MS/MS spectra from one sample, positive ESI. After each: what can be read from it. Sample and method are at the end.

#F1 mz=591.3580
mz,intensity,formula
89.059,46,C4H9O2+ (piece *CCOCCO)
131.071,11,C6H11O3+
133.085,60,C6H13O3+ (piece *CCOCCOCCO)
134.089,14,
177.112,30,C8H17O4+ (piece *CCOCCOCCOCCO)
221.140,11,
265.165,18,C12H25O6+ (piece *CCOCCOCCOCCOCCOCCO)
283.180,11,
588.326,14,
591.358,100,C26H55O14+ precursor
Assignment: [M+H]+ of C26H54O14, probably HO-PEG13-OH, OCCOCCOCCOCCOCCOCCOCCOCCOCCOCCOCCOCCOCCO. Likely class: Organooxygen compounds. (p = 0.83). Eluted at 181 s.
Ranked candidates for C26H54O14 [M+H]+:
  0.83 HO-PEG13-OH, OCCOCCOCCOCCOCCOCCOCCOCCOCCOCCOCCOCCOCCO
  0.17 something else

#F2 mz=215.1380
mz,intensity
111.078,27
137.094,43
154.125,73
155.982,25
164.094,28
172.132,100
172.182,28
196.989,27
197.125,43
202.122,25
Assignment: Composition C10H19N2O3+; not identified further. A better scan would help confirm this. Much of the strong signal is not assigned to this ion. Eluted at 160 s.

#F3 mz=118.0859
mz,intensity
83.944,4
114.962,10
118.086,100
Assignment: Tentative composition C5H12NO2+. A better scan would help confirm this. Eluted at 165 s.

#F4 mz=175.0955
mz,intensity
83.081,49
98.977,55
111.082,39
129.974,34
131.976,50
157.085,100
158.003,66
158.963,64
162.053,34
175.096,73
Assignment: Ion C8H15O4+, likely [M+H]+ of C8H14O4; structure open. Much of the strong signal is not assigned to this ion. Eluted at 166 s.

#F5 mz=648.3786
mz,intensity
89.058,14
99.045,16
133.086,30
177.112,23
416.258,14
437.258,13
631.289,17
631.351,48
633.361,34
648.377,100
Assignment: Precursor loses NH3 to 631.351. By mass alone: 99.045 C5H7O2+, 89.058 C4H9O2+. Commonly read as 89.058 (polyethylene glycol unit), though other structures fit. Formula: undetermined. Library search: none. Eluted at 176 s.

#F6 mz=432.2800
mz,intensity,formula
87.043,5,C4H7O2+
89.060,11,C4H9O2+ (piece *CCOCCO)
133.085,21,C6H13O3+ (piece *CCOCCOCCO)
177.112,16,C8H17O4+ (piece *CCOCCOCCOCCO)
221.138,6,C10H21O5+ (piece *CCOCCOCCOCCOCCO)
371.219,4,
415.253,100,C18H39O10+ (loss of NH3)
416.254,22,
417.256,4,
432.279,49,C18H42NO10+ precursor
Assignment: [M+NH4]+ of C18H38O10, probably Nonaethylene glycol, OCCOCCOCCOCCOCCOCCOCCOCCOCCO. Likely class: Organooxygen compounds. (p = 0.84). Eluted at 154 s.
Ranked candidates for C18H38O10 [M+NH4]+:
  0.84 Nonaethylene glycol, OCCOCCOCCOCCOCCOCCOCCOCCOCCO
  0.16 something else

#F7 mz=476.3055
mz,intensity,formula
89.061,18,
133.086,33,C6H13O3+ (piece *CCOCCOCCO)
177.113,18,C8H17O4+ (piece *CCOCCOCCOCCO)
221.136,11,
306.949,6,
457.262,7,
459.279,93,C20H43O11+ (loss of NH3)
459.340,16,
460.284,24,
476.306,100,C20H46NO11+ precursor
Assignment: [M+NH4]+ of C20H42O11, probably decaethylene glycol, OCCOCCOCCOCCOCCOCCOCCOCCOCCOCCO. (p = 0.83). Eluted at 162 s.
Ranked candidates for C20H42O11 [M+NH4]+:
  0.83 decaethylene glycol, OCCOCCOCCOCCOCCOCCOCCOCCOCCOCCO
  0.17 something else

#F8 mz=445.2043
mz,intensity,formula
152.069,12,
171.081,11,C12H11O+
179.082,12,
187.151,12,
225.892,11,
239.073,11,
247.131,16,C15H19O3+
265.144,100,C15H21O4+
266.144,12,
430.235,12,
Assignment: Ion C21H33O10+, likely [M+H]+ of C21H32O10; structure open. A better scan would help confirm this. (p = 0.73). Eluted at 156 s.
Ranked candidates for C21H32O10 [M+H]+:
  0.33 dihydrophaseic acid 4-O-glucoside, CC(C=CC1(O)C2(C)COC1(C)CC(OC1OC(CO)C(O)C(O)C1O)C2)=CC(=O)O
  0.67 something else

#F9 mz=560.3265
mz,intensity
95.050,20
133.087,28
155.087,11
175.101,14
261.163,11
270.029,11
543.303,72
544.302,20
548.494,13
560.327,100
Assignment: Composition C24H50NO13+; not identified further. A better scan would help confirm this. Eluted at 165 s.

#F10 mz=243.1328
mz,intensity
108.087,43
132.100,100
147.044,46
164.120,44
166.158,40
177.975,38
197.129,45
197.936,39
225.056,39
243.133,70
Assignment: Composition C11H19N2O4+; not identified further. A better scan would help confirm this. Much of the strong signal is not assigned to this ion. Eluted at 149 s.

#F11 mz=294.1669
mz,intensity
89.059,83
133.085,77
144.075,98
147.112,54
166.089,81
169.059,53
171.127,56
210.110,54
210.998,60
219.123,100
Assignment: Tentative composition C14H25NNaO4+. Another ion of the same compound would help confirm this. Eluted at 176 s.

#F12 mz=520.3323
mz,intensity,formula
89.060,14,C4H9O2+ (piece *CCOCCO)
133.084,55,C6H13O3+ (piece *CCOCCOCCO)
177.113,17,C8H17O4+ (piece *CCOCCOCCOCCO)
265.165,5,C12H25O6+ (piece *CCOCCOCCOCCOCCOCCO)
353.216,5,
415.246,5,
503.306,84,C22H47O12+ (loss of NH3)
504.310,21,
505.311,7,
520.334,100,C22H50NO12+ precursor
Assignment: [M+NH4]+ of C22H46O12, probably undecaethylene glycol, OCCOCCOCCOCCOCCOCCOCCOCCOCCOCCOCCO. Likely class: Organooxygen compounds. (p = 0.84). Eluted at 170 s.
Ranked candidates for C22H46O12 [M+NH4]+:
  0.84 undecaethylene glycol, OCCOCCOCCOCCOCCOCCOCCOCCOCCOCCOCCO
  0.16 something else

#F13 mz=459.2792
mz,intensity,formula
89.059,49,C4H9O2+ (piece *CCOCCO)
131.070,15,C6H11O3+
133.086,68,C6H13O3+ (piece *CCOCCOCCO)
177.111,56,C8H17O4+ (piece *CCOCCOCCOCCO)
179.124,10,
246.134,13,
353.226,9,
371.217,12,
415.252,27,C18H39O10+ (loss of C2H4O)
459.279,100,C20H43O11+ precursor
Assignment: [M+H]+ of C20H42O11, probably decaethylene glycol, OCCOCCOCCOCCOCCOCCOCCOCCOCCOCCO. Likely class: Organooxygen compounds. (p = 0.83). Eluted at 164 s.
Ranked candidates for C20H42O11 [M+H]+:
  0.83 decaethylene glycol, OCCOCCOCCOCCOCCOCCOCCOCCOCCOCCO
  0.17 something else

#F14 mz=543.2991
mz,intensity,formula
89.059,22,C4H9O2+
111.044,16,C6H7O2+
133.085,38,C6H13O3+
155.070,22,C8H11O3+
177.110,12,
221.137,17,C10H21O5+
455.251,14,C20H39O11+ (loss of C4H8O2)
497.226,17,
498.235,21,
543.299,100,C24H47O13+ precursor
Assignment: Ion C24H47O13+, likely [M+H]+ of C24H46O13; structure open. A better scan would help confirm this. (p = 0.72). Eluted at 166 s.

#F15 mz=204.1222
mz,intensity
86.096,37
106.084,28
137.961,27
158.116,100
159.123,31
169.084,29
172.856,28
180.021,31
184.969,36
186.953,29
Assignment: Tentative composition C9H18NO4+. Much of the strong signal is not assigned to this ion. Eluted at 165 s.

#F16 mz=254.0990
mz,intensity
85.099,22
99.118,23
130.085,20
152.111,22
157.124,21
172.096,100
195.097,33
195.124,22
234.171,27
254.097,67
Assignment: By mass alone: 99.118 C7H15+. Formula: undetermined. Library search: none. Eluted at 161 s.

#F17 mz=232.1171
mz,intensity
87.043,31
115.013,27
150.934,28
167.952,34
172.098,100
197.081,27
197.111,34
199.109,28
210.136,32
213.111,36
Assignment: Tentative composition C10H18NO5+. A better scan would help confirm this. Much of the strong signal is not assigned to this ion. Eluted at 157 s.

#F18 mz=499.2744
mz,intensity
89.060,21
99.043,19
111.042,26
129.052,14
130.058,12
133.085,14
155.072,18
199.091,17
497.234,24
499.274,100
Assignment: Tentative composition C22H43O12+. Another ion of the same compound would help confirm this. Eluted at 162 s.

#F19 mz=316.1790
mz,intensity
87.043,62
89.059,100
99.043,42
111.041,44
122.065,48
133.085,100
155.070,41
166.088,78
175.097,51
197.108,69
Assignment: By mass alone: 89.059 C4H9O2+, 87.043 C4H7O2+. Commonly read as 89.059 (polyethylene glycol unit), though other structures fit. Formula: undetermined. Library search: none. Eluted at 179 s.

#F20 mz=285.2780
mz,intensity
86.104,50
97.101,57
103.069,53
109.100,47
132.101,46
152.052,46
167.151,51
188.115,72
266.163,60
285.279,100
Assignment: Tentative composition C18H37O2+. A better scan would help confirm this. Much of the strong signal is not assigned to this ion. Eluted at 150 s.

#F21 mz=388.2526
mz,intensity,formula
91.078,5,
117.092,5,
133.086,24,C6H13O3+ (piece *CCOCCOCCO)
134.088,8,
149.042,5,
177.110,10,
351.226,5,
371.227,100,C16H35O9+ (loss of NH3)
372.228,19,
388.256,22,C16H38NO9+ precursor
Assignment: [M+NH4]+ of C16H34O9, probably Octaethylene glycol, OCCOCCOCCOCCOCCOCCOCCOCCO. A better scan would help confirm this. (p = 0.78). Eluted at 145 s.
Ranked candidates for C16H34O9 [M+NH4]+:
  0.78 Octaethylene glycol, OCCOCCOCCOCCOCCOCCOCCOCCO
  0.22 something else

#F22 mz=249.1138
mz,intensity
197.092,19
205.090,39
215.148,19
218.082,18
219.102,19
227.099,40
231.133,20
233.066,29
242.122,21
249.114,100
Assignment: Tentative composition C14H17O4+. A better scan would help confirm this. Much of the strong signal is not assigned to this ion. Eluted at 166 s.

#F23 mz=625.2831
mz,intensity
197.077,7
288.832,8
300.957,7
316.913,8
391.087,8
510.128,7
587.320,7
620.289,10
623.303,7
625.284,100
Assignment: Tentative composition C26H50KO14+. Another ion of the same compound would help confirm this. Eluted at 175 s.

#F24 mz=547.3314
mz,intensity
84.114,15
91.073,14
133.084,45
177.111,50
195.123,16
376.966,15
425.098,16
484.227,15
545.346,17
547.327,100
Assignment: [M+H]+ of C24H50O13, probably dodecaethylene glycol, OCCOCCOCCOCCOCCOCCOCCOCCOCCOCCOCCOCCO. Much of the strong signal is not assigned to this ion. Eluted at 179 s.

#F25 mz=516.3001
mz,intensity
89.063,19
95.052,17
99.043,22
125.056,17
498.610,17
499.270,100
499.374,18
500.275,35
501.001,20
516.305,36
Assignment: Tentative composition C22H46NO12+. A better scan would help confirm this. Much of the strong signal is not assigned to this ion. Eluted at 158 s.

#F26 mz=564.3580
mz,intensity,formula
89.058,9,C4H9O2+ (piece *CCOCCO)
133.085,50,C6H13O3+ (piece *CCOCCOCCO)
134.089,10,
177.112,10,C8H17O4+ (piece *CCOCCOCCOCCO)
221.141,8,
327.204,8,
547.333,56,C24H51O13+ (loss of NH3)
548.334,18,
549.338,6,
564.360,100,C24H54NO13+ precursor
Assignment: [M+NH4]+ of C24H50O13, probably dodecaethylene glycol, OCCOCCOCCOCCOCCOCCOCCOCCOCCOCCOCCOCCO. Likely class: Organooxygen compounds. (p = 0.80). Eluted at 178 s.
Ranked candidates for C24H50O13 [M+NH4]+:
  0.80 dodecaethylene glycol, OCCOCCOCCOCCOCCOCCOCCOCCOCCOCCOCCOCCO
  0.20 something else

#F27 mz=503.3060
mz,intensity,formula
89.060,50,C4H9O2+ (piece *CCOCCO)
131.068,14,
133.085,93,C6H13O3+ (piece *CCOCCOCCO)
176.915,14,
177.111,47,C8H17O4+ (piece *CCOCCOCCOCCO)
178.115,12,
221.139,14,C10H21O5+ (piece *CCOCCOCCOCCOCCO)
309.193,12,
459.273,11,
503.305,100,C22H47O12+ precursor
Assignment: [M+H]+ of C22H46O12, probably undecaethylene glycol, OCCOCCOCCOCCOCCOCCOCCOCCOCCOCCOCCO. Likely class: Organooxygen compounds. A better scan would help confirm this. (p = 0.78). Eluted at 173 s.
Ranked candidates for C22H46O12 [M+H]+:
  0.78 undecaethylene glycol, OCCOCCOCCOCCOCCOCCOCCOCCOCCOCCOCCO
  0.22 something else

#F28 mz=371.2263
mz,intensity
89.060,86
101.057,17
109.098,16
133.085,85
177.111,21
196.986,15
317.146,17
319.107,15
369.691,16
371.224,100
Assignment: Composition C16H35O9+; not identified further. A better scan would help confirm this. Eluted at 149 s.

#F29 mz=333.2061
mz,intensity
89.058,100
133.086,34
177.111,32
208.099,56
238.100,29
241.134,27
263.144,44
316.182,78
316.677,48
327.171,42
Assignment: Tentative composition C20H29O4+. Much of the strong signal is not assigned to this ion. Eluted at 181 s.

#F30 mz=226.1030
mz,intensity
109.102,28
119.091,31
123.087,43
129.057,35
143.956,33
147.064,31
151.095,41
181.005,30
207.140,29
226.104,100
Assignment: Tentative composition C9H17NNaO4+. Another ion of the same compound would help confirm this. Eluted at 164 s.

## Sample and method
Species: Homo sapiens
MS platform: maXis
Study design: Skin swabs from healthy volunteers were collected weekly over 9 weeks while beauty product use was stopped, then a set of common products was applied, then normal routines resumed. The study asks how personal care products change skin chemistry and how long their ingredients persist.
Sample metadata: time: week 0; method: C18 positive ESI, maXis Q-TOF; treatment: personal products before study; material: skin swab, Arm; clinical group: healthy
Study: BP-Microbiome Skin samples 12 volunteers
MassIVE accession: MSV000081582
